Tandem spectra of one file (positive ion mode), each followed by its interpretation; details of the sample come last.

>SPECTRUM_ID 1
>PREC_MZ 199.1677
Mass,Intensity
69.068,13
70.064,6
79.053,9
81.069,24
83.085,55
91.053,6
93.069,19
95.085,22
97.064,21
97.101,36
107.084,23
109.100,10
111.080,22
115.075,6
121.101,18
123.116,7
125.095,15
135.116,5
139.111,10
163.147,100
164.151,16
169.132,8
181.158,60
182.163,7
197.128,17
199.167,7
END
Likely 5-Dodecanolide, CCCCCCCC1CCCC(=O)O1 (C12H22O2, [M+H]+). (p = 0.71). RT = 11.6 min.
Assigned peaks: 79.053: C6H7+; 81.069: C6H9+; 83.085: C6H11+; 91.053: C7H7+; 93.069: C7H9+; 95.085: C7H11+; 97.064: C6H9O+; 97.101: C7H13+; 107.084: C8H11+ loss of C4H12O2; 109.100: C8H13+ loss of C4H10O2; 111.080: C7H11O+ loss of C5H12O; 115.075: C6H11O2+ (*CC1CCCC(=O)O1); 121.101: C9H13+ loss of C3H10O2; 123.116: C9H15+ loss of C3H8O2; 125.095: C8H13O+ loss of C4H10O; 135.116: C10H15+ loss of C2H8O2; 139.111: C9H15O+ loss of C3H8O; 163.147: C12H19+ loss of 2 H2O; 181.158: C12H21O+ loss of H2O; 199.167: C12H23O2+ (precursor)
Chance of each structure for C12H22O2 [M+H]+: 5-Dodecanolide, CCCCCCCC1CCCC(=O)O1, p=0.71; gamma-Dodecalactone, CCCCCCCCC1CCC(=O)O1, p=0.05; 7-Hexyloxepan-2-one, CCCCCCC1CCCCC(=O)O1, p=0.05; not listed, p=0.19

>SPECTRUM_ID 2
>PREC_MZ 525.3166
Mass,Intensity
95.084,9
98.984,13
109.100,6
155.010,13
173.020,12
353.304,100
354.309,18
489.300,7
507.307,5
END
Likely formula C25H49O9P ([M+H]+, ion C25H50O9P+). (p = 0.97). RT = 12.7 min.
Assigned peaks: 95.084: C7H11+; 98.984: H4O4P+; 109.100: C8H13+; 155.010: C3H8O5P+; 173.020: C3H10O6P+; 353.304: C22H41O3+; 507.307: C25H48O8P+ loss of H2O

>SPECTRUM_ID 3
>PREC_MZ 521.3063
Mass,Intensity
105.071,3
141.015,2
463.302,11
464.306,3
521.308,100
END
Ion formula probably C27H46NaO8+. This scan alone may not settle the call. (p = 0.75). RT = 13.0 min.
Assigned peaks: 141.015: C4H6NaO4+; 521.308: C27H46NaO8+ (precursor)
Chance of each structure for C27H46O8 [M+Na]+: CCCCCCCCCc1ccc(OCCOCCOCCOCCOCCOCC(=O)O)cc1, p=0.17; CCC(C)CCC(CC)c1ccc(OCCOCCOCCOCCOCCOCC(=O)O)cc1, p=0.03; not listed, p=0.80

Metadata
Species: Burkholderia
MS platform: impact
Extract: ethyl acetate
Time: 48 h
Strain: Burkholderia dolosa AU0645
Medium: LB
Title: Burkholderia trimethoprim LB
